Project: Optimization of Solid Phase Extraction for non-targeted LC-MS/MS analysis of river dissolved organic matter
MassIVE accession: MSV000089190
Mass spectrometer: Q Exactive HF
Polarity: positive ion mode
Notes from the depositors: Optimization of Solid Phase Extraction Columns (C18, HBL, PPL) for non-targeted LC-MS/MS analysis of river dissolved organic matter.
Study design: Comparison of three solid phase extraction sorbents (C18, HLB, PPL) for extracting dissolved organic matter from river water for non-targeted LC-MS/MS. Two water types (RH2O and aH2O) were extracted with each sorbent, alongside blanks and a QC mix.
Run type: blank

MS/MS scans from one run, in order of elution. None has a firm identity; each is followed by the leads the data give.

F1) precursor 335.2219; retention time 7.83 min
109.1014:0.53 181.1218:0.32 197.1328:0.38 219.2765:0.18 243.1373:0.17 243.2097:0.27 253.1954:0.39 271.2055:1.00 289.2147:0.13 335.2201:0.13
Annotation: Likely formula C20H30O4 ([M+H]+, ion C20H31O4+).
Ranked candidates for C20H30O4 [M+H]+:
  0.07 C=CC1(C)CC(O)C2(CCC3C(C)(C(=O)O)CCCC3(C)C2=O)C1
  0.03 CC(C)C1(O)C=C2C(=O)CC3C(C)(C(=O)O)CCCC3(C)C2CC1
  0.90 not listed
Peaks:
  109.1014 C8H13+
  181.1218 C11H17O2+
  253.1954 C19H25+ (CH6O4 lost)
  271.2055 C19H27O+ (CH2O2 + H2O lost)
  335.2201 C20H31O4+ (precursor)

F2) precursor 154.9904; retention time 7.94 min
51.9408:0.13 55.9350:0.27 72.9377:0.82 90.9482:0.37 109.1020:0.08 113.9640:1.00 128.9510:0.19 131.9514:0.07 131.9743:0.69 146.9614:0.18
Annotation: Reads as inorganic or metal-containing ion.

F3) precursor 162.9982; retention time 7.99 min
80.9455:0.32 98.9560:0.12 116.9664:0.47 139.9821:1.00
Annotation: Reads as inorganic or metal-containing ion.

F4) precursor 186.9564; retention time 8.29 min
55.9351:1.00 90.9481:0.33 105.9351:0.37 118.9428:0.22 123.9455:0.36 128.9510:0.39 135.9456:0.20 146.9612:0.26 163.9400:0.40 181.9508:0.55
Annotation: Reads as inorganic or metal-containing ion.

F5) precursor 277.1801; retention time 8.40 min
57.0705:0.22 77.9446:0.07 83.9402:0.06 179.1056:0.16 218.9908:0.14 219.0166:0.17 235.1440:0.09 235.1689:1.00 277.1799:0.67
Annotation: Mass differences fit C2H2O to 235.1689. Tentative formulas, best first: C17H25O3+, score 0.63. Assuming C17H25O3+: main product ions: 235.1689 C15H23O2+, 57.0705 C4H9+.

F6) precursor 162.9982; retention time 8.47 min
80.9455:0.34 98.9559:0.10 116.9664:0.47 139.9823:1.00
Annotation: Reads as inorganic or metal-containing ion.

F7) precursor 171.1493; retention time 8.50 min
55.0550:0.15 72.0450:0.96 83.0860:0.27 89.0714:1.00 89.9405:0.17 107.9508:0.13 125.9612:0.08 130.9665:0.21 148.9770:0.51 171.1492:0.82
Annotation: Likely formula C9H18N2O ([M+H]+, ion C9H19N2O+).
Ranked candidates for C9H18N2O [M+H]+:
  0.49 3-Cyclohexyl-1,1-dimethylurea, CN(C)C(=O)NC1CCCCC1
  0.51 not listed
Peaks:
  55.0550 C4H7+
  72.0450 C3H6NO+ (C6H13N lost)
  83.0860 C6H11+ (C3H8N2O lost)
  89.0714 C3H9N2O+ (C6H10 lost)
  171.1492 C9H19N2O+ (precursor)

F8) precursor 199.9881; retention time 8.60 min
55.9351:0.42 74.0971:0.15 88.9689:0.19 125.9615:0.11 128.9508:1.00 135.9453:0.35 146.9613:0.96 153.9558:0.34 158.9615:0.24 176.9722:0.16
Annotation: Reads as inorganic or metal-containing ion.

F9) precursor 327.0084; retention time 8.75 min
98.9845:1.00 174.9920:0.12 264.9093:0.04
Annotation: Composition C9H19Cl3O4P+; not identified further.

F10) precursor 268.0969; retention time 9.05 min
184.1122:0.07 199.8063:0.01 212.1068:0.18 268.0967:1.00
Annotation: Composition C16H14NO3+; not identified further.
Ranked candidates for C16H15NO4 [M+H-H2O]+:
  0.30 Coumarin 343, O=C(O)c1cc2cc3c4c(c2oc1=O)CCCN4CCC3
  0.70 not listed
Peaks:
  184.1122 C13H14N+ (C3O3 lost)
  212.1068 C14H14NO+ (C2O2 lost)
  268.0967 C16H14NO3+ (precursor)

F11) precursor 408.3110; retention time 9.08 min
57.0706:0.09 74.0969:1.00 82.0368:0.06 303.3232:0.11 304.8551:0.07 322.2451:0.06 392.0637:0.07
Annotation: Composition C24H42NO4+; not identified further. This scan alone may not settle the call.
Peaks:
  57.0706 C4H9+
  74.0969 C4H12N+

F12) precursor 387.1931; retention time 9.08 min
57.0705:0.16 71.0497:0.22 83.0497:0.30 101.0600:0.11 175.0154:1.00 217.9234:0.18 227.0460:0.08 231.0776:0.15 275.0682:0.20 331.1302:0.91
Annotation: Tentative composition C21H27N2O5+.
Peaks:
  57.0705 C4H9+
  71.0497 C4H7O+
  83.0497 C5H7O+
  101.0600 C5H9O2+
  227.0460 C12H7N2O3+
  231.0776 C12H11N2O3+
  331.1302 C17H19N2O5+ (C4H8 lost)

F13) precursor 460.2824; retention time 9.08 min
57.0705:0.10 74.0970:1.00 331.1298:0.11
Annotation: Small ions: 74.0970 C4H12N+, 57.0705 C4H9+.

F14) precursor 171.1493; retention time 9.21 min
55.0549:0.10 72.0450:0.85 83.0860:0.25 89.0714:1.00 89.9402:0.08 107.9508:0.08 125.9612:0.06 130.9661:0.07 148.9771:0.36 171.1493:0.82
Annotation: Likely formula C9H18N2O ([M+H]+, ion C9H19N2O+).
Ranked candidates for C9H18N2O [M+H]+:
  0.49 3-Cyclohexyl-1,1-dimethylurea, CN(C)C(=O)NC1CCCCC1
  0.51 not listed
Peaks:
  55.0549 C4H7+
  72.0450 C3H6NO+ (C6H13N lost)
  83.0860 C6H11+ (C3H8N2O lost)
  89.0714 C3H9N2O+ (C6H10 lost)
  171.1493 C9H19N2O+ (precursor)

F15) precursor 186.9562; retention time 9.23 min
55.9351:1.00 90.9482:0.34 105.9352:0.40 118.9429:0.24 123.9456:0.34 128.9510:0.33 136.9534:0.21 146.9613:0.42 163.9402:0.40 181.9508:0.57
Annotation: Reads as inorganic or metal-containing ion.

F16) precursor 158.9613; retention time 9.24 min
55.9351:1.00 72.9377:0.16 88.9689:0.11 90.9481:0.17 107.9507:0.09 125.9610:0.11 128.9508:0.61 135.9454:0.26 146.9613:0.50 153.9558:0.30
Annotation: Reads as inorganic or metal-containing ion.

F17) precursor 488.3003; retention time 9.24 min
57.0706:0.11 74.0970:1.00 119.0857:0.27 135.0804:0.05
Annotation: Tentative formulas, best first: C28H42NO6+, score 0.88. Assuming C28H42NO6+: assigned ions: 135.0804 C9H11O+, 119.0857 C9H11+, 74.0970 C4H12N+, 57.0706 C4H9+.

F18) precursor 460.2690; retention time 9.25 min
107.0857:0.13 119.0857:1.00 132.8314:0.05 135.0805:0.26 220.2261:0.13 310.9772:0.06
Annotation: Composition C26H38NO6+; not identified further. This scan alone may not settle the call.
Ranked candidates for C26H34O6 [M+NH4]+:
  0.31 CC(C)(CCCOc1ccc(OCCCC(C)(C)C(=O)O)c(-c2ccccc2)c1)C(=O)O
  0.69 not listed
Peaks:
  107.0857 C8H11+
  119.0857 C9H11+
  135.0805 C9H11O+

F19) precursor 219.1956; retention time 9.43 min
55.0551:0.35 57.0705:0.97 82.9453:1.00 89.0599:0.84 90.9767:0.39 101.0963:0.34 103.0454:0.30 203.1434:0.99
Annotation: Composition C12H27O3+; not identified further. This scan alone may not settle the call.

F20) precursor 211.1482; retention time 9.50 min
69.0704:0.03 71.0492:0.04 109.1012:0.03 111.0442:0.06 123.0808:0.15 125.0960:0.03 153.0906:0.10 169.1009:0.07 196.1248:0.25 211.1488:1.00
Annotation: Composition C16H19+; not identified further. Possibly formed in the source.

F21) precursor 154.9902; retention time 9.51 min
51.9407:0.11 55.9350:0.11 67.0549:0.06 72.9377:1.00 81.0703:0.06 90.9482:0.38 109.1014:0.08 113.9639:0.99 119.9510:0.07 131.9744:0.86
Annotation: Reads as inorganic or metal-containing ion.

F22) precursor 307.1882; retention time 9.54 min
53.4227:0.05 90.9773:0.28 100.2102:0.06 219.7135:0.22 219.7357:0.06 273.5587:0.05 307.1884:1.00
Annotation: Composition C16H28NaO4+; not identified further. Another ion of the same compound would help confirm this.

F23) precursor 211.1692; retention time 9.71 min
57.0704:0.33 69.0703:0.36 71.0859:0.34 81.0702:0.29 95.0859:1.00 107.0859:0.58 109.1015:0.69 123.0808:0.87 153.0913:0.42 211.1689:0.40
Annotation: Likely formula C13H22O2 ([M+H]+, ion C13H23O2+).
Peaks:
  57.0704 C4H9+
  69.0703 C5H9+
  71.0859 C5H11+
  81.0702 C6H9+
  95.0859 C7H11+
  107.0859 C8H11+
  109.1015 C8H13+
  123.0808 C8H11O+ (C5H12O lost)
  153.0913 C9H13O2+ (C4H10 lost)
  211.1689 C13H23O2+ (precursor)

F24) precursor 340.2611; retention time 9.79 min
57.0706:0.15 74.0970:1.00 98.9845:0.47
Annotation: Small ions: 74.0970 C4H12N+, 57.0706 C4H9+.

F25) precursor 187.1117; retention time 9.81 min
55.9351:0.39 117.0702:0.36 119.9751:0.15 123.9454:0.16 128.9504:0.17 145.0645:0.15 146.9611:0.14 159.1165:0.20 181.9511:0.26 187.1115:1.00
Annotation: Tentative composition C13H15O+.

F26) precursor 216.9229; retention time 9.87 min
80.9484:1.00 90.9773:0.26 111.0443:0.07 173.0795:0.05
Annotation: Probably not a sample metabolite as such: salt cluster ion, C2H2O4ClNa4+.

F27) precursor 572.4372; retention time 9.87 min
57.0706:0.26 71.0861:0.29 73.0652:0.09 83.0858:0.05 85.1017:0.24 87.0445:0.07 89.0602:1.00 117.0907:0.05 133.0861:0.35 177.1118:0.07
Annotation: Tentatively CCCCCCCCCCOCCOCCOCCOCCOCCOCCOCCOCCOCCO or a related isomer (C28H58O10, [M+NH4]+). Likely class: Organooxygen compounds.
Ranked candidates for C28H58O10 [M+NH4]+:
  0.53 CCCCCCCCCCOCCOCCOCCOCCOCCOCCOCCOCCOCCO
  0.04 CC(C)CCCCCCCOCCOCCOCCOCCOCCOCCOCCOCCOCCO
  0.43 not listed
Peaks:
  57.0706 C4H9+
  71.0861 C5H11+
  73.0652 C4H9O+
  83.0858 C6H11+
  85.1017 C6H13+
  87.0445 C4H7O2+
  89.0602 C4H9O2+
  117.0907 C6H13O2+
  133.0861 C6H13O3+
  177.1118 C8H17O4+

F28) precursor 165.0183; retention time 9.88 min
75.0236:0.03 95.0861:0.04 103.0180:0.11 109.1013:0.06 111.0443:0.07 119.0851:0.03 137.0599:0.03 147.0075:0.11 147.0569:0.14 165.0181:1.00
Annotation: Mass differences fit H2O to 147.0075.

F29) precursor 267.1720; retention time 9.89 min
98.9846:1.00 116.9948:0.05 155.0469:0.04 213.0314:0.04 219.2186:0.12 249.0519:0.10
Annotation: Likely formula C12H27O4P ([M+H]+, ion C12H28O4P+). Likely class: Organic phosphoric acids and derivatives. This scan alone may not settle the call.
Ranked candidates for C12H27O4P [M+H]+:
  0.31 Tributyl phosphate, CCCCOP(=O)(OCCCC)OCCCC
  0.06 Triisobutyl phosphate, CC(C)COP(=O)(OCC(C)C)OCC(C)C
  0.63 not listed
Peaks:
  98.9846 H4O4P+
  155.0469 C4H12O4P+

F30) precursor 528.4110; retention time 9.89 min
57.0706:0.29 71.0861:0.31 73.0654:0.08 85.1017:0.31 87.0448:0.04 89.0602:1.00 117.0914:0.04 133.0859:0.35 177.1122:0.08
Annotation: [M+NH4]+ of C26H54O9; probably CCCCCCCCCCOCCOCCOCCOCCOCCOCCOCCOCCO or a near isomer.
Ranked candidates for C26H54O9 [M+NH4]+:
  0.71 CCCCCCCCCCOCCOCCOCCOCCOCCOCCOCCOCCO
  0.29 not listed
Peaks:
  57.0706 C4H9+
  71.0861 C5H11+
  73.0654 C4H9O+
  85.1017 C6H13+
  87.0448 C4H7O2+
  89.0602 C4H9O2+
  117.0914 C6H13O2+
  133.0859 C6H13O3+
  177.1122 C8H17O4+
